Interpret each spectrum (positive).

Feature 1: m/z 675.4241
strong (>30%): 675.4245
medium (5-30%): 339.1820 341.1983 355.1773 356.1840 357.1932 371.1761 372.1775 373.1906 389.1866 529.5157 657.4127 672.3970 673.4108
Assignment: Losses from the precursor: H2O to 657.4127. Formula: undetermined. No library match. RT = 8.4 min

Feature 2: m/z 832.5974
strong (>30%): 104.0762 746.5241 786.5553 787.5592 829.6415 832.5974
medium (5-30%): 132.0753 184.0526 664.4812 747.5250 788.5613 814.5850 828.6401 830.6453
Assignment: Losses from the precursor: H2O to 814.5850, C2H6O to 786.5553. Formula: undetermined. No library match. RT = 8.9 min

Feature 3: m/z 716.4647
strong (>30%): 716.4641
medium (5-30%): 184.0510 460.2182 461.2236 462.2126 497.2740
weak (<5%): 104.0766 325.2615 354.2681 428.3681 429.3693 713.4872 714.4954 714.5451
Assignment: Formula: undetermined. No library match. RT = 10.1 min

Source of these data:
Organism or sample type: Lobophytum sp.
Mass spectrometer: maXis
Material: soft coral extract
Title: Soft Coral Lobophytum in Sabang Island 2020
Keywords: Soft Coral, Diterpene, Cembranoids
MassIVE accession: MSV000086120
